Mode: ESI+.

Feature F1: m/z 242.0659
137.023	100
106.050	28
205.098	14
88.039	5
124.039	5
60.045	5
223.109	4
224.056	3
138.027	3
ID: [M+H]+ of C10H11NO6; best candidate, uncertain: N-(2,3-Dihydroxybenzoyl)-serine, O=C(NC(CO)C(=O)O)c1cccc(O)c1O. Class: Carboxylic acids and derivatives. Eluted at 0.8 min.
Assigned peaks: 137.023 = C7H5O3+; 124.039 = C6H6NO2+; 106.050 = C3H8NO3+; 88.039 = C3H6NO2+; 60.045 = C2H6NO+
Ranked candidates for C10H11NO6 [M+H]+: 0.52 N-(2,3-Dihydroxybenzoyl)-serine, O=C(NC(CO)C(=O)O)c1cccc(O)c1O; 0.14 2-[(2,4-dihydroxybenzoyl)amino]-3-hydroxypropanoic acid, O=C(NC(CO)C(=O)O)c1ccc(O)cc1O; 0.07 2-[(2,6-dihydroxybenzoyl)amino]-3-hydroxypropanoic acid, O=C(NC(CO)C(=O)O)c1c(O)cccc1O; 0.27 not listed

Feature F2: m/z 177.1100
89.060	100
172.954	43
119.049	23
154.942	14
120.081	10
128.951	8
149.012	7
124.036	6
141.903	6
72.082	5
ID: The ion at 89.060 would be the monomer if this is a proton-bound dimer. No confident formula. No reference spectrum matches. Eluted at 0.9 min.

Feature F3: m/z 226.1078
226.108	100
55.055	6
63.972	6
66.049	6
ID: Best ion formula, uncertain: C11H16NO4+. Eluted at 0.9 min.

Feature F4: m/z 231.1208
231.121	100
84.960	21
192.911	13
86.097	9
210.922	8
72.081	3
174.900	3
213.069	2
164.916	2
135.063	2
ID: Likely inorganic or metal-containing ion. A better scan would help confirm this. Eluted at 0.9 min.

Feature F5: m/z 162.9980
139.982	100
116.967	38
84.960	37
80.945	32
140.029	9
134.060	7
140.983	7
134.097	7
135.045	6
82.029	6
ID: Likely inorganic or metal-containing ion. Eluted at 0.9 min.

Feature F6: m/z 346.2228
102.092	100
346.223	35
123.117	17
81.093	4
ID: Ion C17H32NO6+, likely [M+H]+ of C17H31NO6; structure open. Eluted at 0.9 min.
Assigned peaks: 346.223 = precursor; 123.117 = C9H15+; 102.092 = C5H12NO+

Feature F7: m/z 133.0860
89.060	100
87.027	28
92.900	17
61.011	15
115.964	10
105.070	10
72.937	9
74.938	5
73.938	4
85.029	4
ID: Ion C6H13O3+, likely [M+H]+ of C6H12O3; structure open. Eluted at 1.0 min.
Assigned peaks: 89.060 = C4H9O2+
Ranked candidates for C6H12O3 [M+H]+: 0.42 Paraldehyde, CC1OC(C)OC(C)O1; 0.19 9-Crown-3, C1COCCOCCO1; 0.39 not listed

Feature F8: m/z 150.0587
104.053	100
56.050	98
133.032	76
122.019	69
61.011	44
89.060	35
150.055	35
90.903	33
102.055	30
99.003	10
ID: [M+H]+ of C5H11NO2S, probably Methionine, CSCCC(N)C(=O)O. Class: Carboxylic acids and derivatives. Eluted at 1.0 min.
Assigned peaks: 133.032 = C5H9O2S+; 104.053 = C4H10NS+; 102.055 = C4H8NO2+; 89.060 = C4H9O2+; 61.011 = C2H5S+; 56.050 = C3H6N+
Ranked candidates for C5H11NO2S [M+H]+: 0.89 Methionine, CSCCC(N)C(=O)O; 0.11 not listed

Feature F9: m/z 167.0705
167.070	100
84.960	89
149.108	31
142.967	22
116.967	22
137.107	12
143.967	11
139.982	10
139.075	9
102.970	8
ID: Ion C9H11O3+, likely [M+H]+ of C9H10O3; structure open. Eluted at 1.0 min.

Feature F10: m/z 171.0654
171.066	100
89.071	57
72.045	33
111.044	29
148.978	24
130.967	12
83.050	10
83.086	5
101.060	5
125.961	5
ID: Ion C8H11O4+, likely [M+H]+ of C8H10O4; structure open. Eluted at 1.0 min.

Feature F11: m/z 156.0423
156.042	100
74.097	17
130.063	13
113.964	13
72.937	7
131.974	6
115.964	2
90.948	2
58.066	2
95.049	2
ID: Mass differences fit H3PO4 to 58.066. Small ions: 95.049 C6H7O+, 58.066 C3H8N+. No confident formula. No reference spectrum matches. Eluted at 1.0 min.

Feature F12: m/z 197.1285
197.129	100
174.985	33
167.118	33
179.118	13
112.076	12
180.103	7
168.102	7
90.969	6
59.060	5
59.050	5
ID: The ion is C10H17N2O2+. Eluted at 1.1 min.
Assigned peaks: 197.129 = precursor; 179.118 = C10H15N2O+; 168.102 = C9H14NO2+; 167.118 = C9H15N2O+; 112.076 = C6H10NO+; 59.060 = C2H7N2+

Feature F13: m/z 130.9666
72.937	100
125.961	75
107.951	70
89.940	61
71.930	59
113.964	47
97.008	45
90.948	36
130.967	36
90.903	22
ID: Probably not a sample metabolite as such: iron adduct ion, FeC2H5NO2+. Eluted at 1.1 min.

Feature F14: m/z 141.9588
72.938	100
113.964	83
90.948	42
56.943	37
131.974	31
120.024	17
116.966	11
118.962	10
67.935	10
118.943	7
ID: Likely inorganic or metal-containing ion. Eluted at 1.1 min.

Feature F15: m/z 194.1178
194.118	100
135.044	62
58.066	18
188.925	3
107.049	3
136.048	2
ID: [M]+ of C11H16NO2; best candidate, uncertain: (4-carboxyphenyl)methyl-trimethylazanium, C[N+](C)(C)Cc1ccc(C(=O)O)cc1. Eluted at 1.1 min.
Assigned peaks: 194.118 = precursor; 135.044 = C8H7O2+; 107.049 = C7H7O+; 58.066 = C3H8N+
Ranked candidates for C11H16NO2 [M]+: 0.57 (4-carboxyphenyl)methyl-trimethylazanium, C[N+](C)(C)Cc1ccc(C(=O)O)cc1; 0.06 (3-carboxyphenyl)methyl-trimethylazanium, C[N+](C)(C)Cc1cccc(C(=O)O)c1; 0.37 not listed

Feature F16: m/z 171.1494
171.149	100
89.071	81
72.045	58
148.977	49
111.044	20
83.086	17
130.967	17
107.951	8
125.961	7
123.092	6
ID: [M+H]+ of C9H18N2O; best candidate, uncertain: 3-Cyclohexyl-1,1-dimethylurea, CN(C)C(=O)NC1CCCCC1. Eluted at 1.1 min.
Assigned peaks: 171.149 = precursor; 123.092 = C7H11N2+; 89.071 = C3H9N2O+; 83.086 = C6H11+; 72.045 = C3H6NO+
Ranked candidates for C9H18N2O [M+H]+: 0.58 3-Cyclohexyl-1,1-dimethylurea, CN(C)C(=O)NC1CCCCC1; 0.42 not listed

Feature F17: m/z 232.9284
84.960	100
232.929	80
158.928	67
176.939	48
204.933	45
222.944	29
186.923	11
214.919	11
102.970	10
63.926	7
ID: Likely inorganic or metal-containing ion. Eluted at 1.2 min.

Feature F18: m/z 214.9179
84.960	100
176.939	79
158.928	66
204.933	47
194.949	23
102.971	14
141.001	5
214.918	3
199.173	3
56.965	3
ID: Likely inorganic or metal-containing ion. Eluted at 1.3 min.

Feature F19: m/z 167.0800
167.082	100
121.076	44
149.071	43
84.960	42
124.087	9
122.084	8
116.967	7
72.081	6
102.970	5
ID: Small ions: 121.076 C7H9N2+, 72.081 C4H10N+. No confident formula. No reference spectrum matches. Eluted at 1.3 min.

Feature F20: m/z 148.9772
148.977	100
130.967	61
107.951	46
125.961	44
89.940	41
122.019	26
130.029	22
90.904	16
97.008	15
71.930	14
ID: Likely inorganic or metal-containing ion. Eluted at 1.4 min.

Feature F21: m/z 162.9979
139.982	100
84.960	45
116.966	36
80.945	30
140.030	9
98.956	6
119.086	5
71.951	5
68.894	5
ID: Likely inorganic or metal-containing ion. Eluted at 1.4 min.

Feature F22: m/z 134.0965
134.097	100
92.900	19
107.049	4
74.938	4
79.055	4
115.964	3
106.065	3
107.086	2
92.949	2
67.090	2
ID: The ion is C9H12N+. Eluted at 1.4 min.

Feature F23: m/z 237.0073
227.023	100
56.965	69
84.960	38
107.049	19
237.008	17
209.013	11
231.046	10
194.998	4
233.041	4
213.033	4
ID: Probably not a sample metabolite as such: calcium adduct ion, CaC9H9O5+. Eluted at 1.5 min.

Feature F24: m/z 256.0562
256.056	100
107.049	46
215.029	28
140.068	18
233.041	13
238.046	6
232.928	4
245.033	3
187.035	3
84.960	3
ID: Mass differences fit H2O to 238.046. No confident formula. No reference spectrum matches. Eluted at 1.5 min.

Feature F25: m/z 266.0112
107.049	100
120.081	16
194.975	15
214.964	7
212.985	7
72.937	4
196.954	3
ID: Small ions: 107.049 C7H7O+. No confident formula. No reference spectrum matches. Eluted at 1.5 min.

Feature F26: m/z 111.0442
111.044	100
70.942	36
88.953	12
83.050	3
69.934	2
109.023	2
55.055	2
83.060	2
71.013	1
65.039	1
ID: Ion C6H7O2+, likely [M+H]+ of C6H6O2; structure open. Eluted at 1.5 min.

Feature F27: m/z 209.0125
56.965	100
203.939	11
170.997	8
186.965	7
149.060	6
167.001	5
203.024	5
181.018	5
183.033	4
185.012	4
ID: Probably not a sample metabolite as such: calcium adduct ion, CaC8H9O4+. Eluted at 1.5 min.

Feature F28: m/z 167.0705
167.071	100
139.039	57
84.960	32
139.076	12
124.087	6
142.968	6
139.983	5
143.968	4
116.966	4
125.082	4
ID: Best ion formula, uncertain: C9H11O3+. Eluted at 1.5 min.
Assigned peaks: 167.071 = precursor; 139.076 = C8H11O2+; 139.039 = C7H7O3+

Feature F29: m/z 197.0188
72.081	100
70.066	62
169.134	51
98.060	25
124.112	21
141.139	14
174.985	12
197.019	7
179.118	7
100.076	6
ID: No confident formula. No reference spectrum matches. Eluted at 1.6 min.

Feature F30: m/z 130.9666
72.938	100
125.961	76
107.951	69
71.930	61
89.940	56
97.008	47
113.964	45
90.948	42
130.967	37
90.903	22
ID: Probably not a sample metabolite as such: iron adduct ion, FeC2H5NO2+. Eluted at 1.6 min.

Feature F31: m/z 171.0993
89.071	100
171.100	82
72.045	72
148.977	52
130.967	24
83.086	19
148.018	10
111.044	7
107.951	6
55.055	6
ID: Best ion formula, uncertain: C7H16NaO3+. Another ion of the same compound would help confirm this. Much of the strong signal is not assigned to this ion. Eluted at 1.6 min.

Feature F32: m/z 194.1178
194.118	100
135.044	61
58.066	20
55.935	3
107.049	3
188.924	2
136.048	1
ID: [M]+ of C11H16NO2; best candidate, uncertain: (4-carboxyphenyl)methyl-trimethylazanium, C[N+](C)(C)Cc1ccc(C(=O)O)cc1. Eluted at 1.6 min.
Assigned peaks: 194.118 = precursor; 135.044 = C8H7O2+; 107.049 = C7H7O+; 58.066 = C3H8N+
Ranked candidates for C11H16NO2 [M]+: 0.58 (4-carboxyphenyl)methyl-trimethylazanium, C[N+](C)(C)Cc1ccc(C(=O)O)cc1; 0.06 (3-carboxyphenyl)methyl-trimethylazanium, C[N+](C)(C)Cc1cccc(C(=O)O)c1; 0.36 not listed

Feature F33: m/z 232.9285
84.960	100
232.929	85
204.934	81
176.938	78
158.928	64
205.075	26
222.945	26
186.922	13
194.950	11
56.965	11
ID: Likely inorganic or metal-containing ion. Eluted at 1.8 min.

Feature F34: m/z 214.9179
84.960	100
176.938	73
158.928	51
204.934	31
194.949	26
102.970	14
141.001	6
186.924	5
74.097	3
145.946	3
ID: Likely inorganic or metal-containing ion. Eluted at 1.8 min.

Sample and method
Species: Homo sapiens
Acquired on: Q Exactive
Preparation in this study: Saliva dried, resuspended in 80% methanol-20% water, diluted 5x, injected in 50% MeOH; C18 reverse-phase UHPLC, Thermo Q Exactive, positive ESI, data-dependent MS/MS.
Sample metadata: extract: 80% methanol; material: saliva; time: waking
Study: SEED - Saliva Dataset
Accession: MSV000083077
